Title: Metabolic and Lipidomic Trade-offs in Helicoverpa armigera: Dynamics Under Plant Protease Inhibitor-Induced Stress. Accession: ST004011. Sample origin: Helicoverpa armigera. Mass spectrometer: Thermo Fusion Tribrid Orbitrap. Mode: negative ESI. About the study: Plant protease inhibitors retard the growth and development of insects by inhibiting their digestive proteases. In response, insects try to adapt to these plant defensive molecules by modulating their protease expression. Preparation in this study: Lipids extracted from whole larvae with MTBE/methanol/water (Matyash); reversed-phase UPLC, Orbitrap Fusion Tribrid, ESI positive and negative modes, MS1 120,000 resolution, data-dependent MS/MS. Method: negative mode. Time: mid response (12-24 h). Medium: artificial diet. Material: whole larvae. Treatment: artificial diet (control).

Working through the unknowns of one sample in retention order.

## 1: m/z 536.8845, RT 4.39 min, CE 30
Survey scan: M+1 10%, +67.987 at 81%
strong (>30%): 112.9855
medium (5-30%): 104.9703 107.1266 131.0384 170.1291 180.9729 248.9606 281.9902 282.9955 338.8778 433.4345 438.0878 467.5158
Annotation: Reads as inorganic or metal-containing ion. Confidence 0.80.

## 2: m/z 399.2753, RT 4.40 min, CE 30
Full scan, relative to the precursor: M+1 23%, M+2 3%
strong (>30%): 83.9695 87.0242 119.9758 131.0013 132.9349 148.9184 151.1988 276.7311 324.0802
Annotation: Tentative composition C22H39O6-. Much of the strong signal is not assigned to this ion.

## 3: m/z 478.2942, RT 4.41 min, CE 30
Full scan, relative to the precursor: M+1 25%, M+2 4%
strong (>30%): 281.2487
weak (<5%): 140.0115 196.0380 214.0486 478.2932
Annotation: A weak lead: LPE 18:1, C23H46NO7P, [M-H]-. Confidence 0.56.
Peak formulas, by exact mass: 196.0380 C5H11NO5P-; 281.2487 C18H33O2- loss of C5H12NO5P; 478.2932 precursor

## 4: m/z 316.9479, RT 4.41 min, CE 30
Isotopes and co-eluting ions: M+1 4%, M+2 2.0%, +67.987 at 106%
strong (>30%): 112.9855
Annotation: Reads as inorganic or metal-containing ion. This scan alone may not settle the call. Confidence 0.78.

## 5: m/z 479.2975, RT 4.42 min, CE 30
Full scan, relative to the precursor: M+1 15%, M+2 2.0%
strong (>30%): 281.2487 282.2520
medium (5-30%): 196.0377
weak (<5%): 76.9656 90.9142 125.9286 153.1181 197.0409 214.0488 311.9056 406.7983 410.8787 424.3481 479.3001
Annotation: Composition C23H45NO7P-; not identified further. The selected precursor is its M+1 isotope peak.

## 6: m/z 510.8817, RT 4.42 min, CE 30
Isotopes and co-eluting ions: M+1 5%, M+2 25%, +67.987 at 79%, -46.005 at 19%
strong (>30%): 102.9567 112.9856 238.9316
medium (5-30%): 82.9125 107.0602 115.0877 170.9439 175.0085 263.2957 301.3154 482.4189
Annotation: Reads as inorganic or metal-containing ion. Confidence 0.80.

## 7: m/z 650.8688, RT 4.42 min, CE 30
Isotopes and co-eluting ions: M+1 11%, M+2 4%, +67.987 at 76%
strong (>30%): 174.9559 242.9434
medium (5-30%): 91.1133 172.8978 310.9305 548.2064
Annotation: Reads as inorganic or metal-containing ion. This scan alone may not settle the call. Confidence 0.78.

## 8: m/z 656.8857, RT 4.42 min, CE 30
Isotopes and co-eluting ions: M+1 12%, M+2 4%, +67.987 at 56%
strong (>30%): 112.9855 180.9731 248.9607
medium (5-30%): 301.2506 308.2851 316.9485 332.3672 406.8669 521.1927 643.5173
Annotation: Reads as inorganic or metal-containing ion. Confidence 0.80.

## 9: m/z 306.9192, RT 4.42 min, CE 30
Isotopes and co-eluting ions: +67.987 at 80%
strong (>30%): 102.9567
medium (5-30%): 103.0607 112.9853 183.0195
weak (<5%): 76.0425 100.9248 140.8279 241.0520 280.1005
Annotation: Reads as inorganic or metal-containing ion. Confidence 0.80.

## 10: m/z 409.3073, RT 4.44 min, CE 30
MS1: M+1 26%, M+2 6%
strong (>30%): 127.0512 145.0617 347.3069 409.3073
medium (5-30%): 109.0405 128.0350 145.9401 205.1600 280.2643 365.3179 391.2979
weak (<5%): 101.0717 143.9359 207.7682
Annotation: A weak lead: FA 18:1 amide of glutamine, C23H42N2O4, [M-H]-. Confidence 0.61.
Peak formulas, by exact mass: 101.0717 C4H9N2O-; 109.0405 C5H5N2O-; 127.0512 C5H7N2O2-; 128.0350 C5H6NO3-; 145.0617 C5H9N2O3-; 205.1600 C14H21O-; 280.2643 C18H34NO- loss of C5H7NO3; 347.3069 C22H39N2O- loss of CH2O3; 365.3179 C22H41N2O2- loss of CO2; 391.2979 C23H39N2O3- loss of H2O; 409.3073 precursor

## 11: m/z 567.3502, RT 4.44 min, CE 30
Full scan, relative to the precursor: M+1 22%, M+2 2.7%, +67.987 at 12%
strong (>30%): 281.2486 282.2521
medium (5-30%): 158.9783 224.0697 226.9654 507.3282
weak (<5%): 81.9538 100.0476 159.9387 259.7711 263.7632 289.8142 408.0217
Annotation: Composition C27H53NO9P-; not identified further. The selected precursor is its M+1 isotope peak.

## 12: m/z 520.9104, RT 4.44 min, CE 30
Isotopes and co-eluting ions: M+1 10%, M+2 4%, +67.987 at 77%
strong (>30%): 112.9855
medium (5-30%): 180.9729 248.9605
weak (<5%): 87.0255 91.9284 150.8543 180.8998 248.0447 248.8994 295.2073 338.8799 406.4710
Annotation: Reads as inorganic or metal-containing ion. Confidence 0.80.

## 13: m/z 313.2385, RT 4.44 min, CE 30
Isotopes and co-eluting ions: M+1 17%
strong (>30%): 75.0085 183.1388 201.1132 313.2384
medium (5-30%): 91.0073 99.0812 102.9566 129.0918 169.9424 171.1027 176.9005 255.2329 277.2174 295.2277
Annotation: Probably FA 18:1;O2, C18H34O4, as [M-H]-. Confidence 0.78.
Peak formulas, by exact mass: 75.0085 C2H3O3-; 99.0812 C6H11O-; 129.0918 C7H13O2- loss of C11H20O2; 171.1027 C9H15O3- loss of C9H18O; 183.1388 C11H19O2- loss of C7H14O2; 201.1132 C10H17O4- loss of C8H16; 255.2329 C16H31O2- loss of C2H2O2; 277.2174 C18H29O2- loss of 2 H2O; 295.2277 C18H31O3- loss of H2O; 313.2384 precursor

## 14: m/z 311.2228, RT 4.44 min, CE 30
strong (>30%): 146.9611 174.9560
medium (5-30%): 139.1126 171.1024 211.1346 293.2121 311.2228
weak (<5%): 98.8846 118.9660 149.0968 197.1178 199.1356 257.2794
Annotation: Tentative composition C18H31O4-. Much of the strong signal is not assigned to this ion. The spectrum may be mixed.

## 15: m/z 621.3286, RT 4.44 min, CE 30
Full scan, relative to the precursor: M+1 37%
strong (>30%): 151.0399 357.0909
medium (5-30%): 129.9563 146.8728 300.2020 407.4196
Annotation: Tentative composition C33H49O11-. Much of the strong signal is not assigned to this ion.
